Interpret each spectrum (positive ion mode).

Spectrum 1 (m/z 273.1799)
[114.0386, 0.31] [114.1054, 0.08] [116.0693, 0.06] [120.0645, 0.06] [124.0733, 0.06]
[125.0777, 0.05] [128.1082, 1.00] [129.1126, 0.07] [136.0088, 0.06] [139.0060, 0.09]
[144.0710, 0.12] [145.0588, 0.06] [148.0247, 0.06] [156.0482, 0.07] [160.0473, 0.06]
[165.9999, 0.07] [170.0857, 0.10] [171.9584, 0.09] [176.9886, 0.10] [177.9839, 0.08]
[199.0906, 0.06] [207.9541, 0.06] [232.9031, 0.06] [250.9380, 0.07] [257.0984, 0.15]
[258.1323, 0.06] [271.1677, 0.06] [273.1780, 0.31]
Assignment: Ion C13H25N2O4+, likely [M+H]+ of C13H24N2O4; structure open. A better scan would help confirm this. Estimated probability 0.84. It comes off at 49 s.
Assigned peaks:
120.0645 C4H10NO3+
128.1082 C7H14NO+
273.1780 precursor

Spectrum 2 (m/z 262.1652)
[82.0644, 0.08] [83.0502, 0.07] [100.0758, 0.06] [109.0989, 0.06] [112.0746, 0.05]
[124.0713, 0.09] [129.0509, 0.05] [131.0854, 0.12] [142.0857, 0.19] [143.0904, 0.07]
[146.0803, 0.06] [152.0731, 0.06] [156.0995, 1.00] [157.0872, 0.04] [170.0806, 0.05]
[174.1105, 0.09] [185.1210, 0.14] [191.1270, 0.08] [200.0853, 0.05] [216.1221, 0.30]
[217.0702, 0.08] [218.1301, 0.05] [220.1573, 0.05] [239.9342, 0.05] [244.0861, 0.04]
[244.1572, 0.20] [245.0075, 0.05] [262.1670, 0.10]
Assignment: Best ion formula, uncertain: C12H24NO5+. A better scan would help confirm this. It comes off at 145 s.

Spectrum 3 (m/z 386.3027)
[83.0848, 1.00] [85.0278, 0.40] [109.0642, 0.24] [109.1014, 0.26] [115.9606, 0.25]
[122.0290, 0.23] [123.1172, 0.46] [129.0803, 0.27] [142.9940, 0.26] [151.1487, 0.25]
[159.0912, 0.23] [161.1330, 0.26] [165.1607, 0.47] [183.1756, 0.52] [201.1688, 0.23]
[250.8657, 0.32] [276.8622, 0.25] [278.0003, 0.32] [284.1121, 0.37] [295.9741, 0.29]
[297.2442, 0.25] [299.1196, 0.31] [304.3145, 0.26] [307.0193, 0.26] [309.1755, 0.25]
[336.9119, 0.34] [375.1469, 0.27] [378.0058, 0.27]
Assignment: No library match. No formula scored well. Low-mass fragments fit 161.1330 C12H17+, 151.1487 C11H19+, 123.1172 C9H15+, 109.1014 C8H13+, 83.0848 C6H11+. It comes off at 284 s.

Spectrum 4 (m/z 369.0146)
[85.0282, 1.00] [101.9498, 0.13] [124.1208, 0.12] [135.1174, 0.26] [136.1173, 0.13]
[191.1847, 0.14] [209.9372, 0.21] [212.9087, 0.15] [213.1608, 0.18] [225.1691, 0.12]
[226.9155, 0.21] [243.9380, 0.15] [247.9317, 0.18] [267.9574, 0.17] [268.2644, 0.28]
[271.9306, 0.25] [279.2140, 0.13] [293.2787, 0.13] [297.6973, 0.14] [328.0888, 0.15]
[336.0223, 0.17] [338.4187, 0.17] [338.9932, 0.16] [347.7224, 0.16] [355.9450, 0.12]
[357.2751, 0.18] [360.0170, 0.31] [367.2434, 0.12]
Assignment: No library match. No formula scored well. Low-mass fragments fit 135.1174 C10H15+, 85.0282 C4H5O2+. It comes off at 320 s.

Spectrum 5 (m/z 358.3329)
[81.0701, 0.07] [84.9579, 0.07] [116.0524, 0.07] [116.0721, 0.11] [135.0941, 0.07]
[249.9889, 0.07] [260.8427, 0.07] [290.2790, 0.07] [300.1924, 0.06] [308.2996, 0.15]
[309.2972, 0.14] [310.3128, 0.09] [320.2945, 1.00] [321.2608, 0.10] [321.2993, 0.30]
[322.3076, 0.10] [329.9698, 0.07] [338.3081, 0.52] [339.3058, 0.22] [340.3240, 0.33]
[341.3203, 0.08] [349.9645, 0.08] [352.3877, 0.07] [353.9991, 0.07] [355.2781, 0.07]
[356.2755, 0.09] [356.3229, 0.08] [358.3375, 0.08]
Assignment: Best ion formula, uncertain: C21H44NO3+. It comes off at 349 s.

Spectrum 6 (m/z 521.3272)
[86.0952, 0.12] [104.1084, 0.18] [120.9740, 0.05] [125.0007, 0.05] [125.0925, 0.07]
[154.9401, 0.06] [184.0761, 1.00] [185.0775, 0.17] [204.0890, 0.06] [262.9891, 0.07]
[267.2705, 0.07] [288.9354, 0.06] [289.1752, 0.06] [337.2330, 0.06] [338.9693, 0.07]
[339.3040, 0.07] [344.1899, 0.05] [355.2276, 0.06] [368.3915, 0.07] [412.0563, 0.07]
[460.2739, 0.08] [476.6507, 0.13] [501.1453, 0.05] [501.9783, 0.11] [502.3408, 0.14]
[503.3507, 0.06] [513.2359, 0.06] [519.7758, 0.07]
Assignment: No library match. No formula scored well. Low-mass fragments fit 86.0952 C5H12N+. It comes off at 354 s.

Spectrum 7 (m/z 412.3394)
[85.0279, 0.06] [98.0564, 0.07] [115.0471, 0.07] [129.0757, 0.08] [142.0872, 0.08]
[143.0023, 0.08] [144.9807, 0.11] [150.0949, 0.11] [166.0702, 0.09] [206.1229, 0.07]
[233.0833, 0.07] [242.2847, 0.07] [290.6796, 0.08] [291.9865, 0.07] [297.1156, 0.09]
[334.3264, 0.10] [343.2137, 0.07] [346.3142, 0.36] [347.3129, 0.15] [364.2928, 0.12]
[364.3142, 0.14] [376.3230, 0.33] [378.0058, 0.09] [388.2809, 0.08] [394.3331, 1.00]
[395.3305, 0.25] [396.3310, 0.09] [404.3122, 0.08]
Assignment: Best ion formula, uncertain: C24H46NO4+. A better scan would help confirm this. Estimated probability 0.80. It comes off at 364 s.
Assigned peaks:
85.0279 C4H5O2+
142.0872 C7H12NO2+
242.2847 C16H36N+
376.3230 C24H42NO2+ (loss of 2 H2O)
394.3331 C24H44NO3+ (loss of H2O)

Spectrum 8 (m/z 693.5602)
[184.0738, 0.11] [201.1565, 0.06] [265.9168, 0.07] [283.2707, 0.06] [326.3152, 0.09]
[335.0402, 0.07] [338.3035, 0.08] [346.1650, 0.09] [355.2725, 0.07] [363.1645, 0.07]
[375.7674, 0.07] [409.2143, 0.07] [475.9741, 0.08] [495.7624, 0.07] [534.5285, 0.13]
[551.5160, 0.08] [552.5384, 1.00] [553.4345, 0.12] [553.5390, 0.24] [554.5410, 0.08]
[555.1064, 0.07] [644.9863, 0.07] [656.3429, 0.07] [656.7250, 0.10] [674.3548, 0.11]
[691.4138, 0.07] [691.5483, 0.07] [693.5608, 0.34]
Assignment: Best ion formula, uncertain: C37H78N2O7P+. A better scan would help confirm this. Estimated probability 0.71. It comes off at 393 s.
Assigned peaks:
184.0738 C5H15NO4P+
338.3035 C21H40NO2+
551.5160 C34H67N2O3+
552.5384 C35H70NO3+
553.4345 C28H62N2O6P+
693.5608 precursor

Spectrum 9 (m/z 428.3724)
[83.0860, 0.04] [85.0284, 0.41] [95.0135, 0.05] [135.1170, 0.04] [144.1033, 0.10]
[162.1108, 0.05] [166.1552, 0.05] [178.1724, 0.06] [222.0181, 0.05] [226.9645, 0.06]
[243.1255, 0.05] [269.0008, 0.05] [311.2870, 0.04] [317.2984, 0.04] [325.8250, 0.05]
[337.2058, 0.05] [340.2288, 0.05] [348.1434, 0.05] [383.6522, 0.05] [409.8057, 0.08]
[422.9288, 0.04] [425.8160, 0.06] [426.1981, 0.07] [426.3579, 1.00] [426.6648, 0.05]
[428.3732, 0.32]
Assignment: Best ion formula, uncertain: C25H50NO4+. It comes off at 406 s.

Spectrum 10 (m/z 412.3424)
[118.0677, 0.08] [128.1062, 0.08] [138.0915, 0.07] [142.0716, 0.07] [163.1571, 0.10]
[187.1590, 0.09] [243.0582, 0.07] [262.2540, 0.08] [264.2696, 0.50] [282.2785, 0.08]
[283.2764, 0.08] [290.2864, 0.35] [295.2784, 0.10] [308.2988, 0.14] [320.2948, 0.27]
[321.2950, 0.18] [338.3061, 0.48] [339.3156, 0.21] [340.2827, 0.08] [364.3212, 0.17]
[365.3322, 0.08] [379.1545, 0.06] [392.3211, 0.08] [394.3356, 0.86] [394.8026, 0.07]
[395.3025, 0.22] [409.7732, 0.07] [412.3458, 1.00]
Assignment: Best ion formula, uncertain: C24H46NO4+. Estimated probability 0.82. It comes off at 452 s.
Assigned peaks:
128.1062 C7H14NO+
138.0915 C8H12NO+
262.2540 C18H32N+
264.2696 C18H34N+
282.2785 C18H36NO+
290.2864 C20H36N+
320.2948 C21H38NO+ (loss of C3H8O3)
338.3061 C21H40NO2+ (loss of C3H6O2)
340.2827 C20H38NO3+ (loss of C4H8O)
364.3212 C23H42NO2+ (loss of CH4O2)
412.3458 precursor

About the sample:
Species: Homo sapiens
Acquired on: impact
Run details: material: feces; clinical group: healthy; method: C18 reverse phase, ESI positive, Maxis Impact HD; time: day 0; extract: ethanol-water (9:1)
Project: Malawi Legume Study
Keywords: Stool, metabolomics
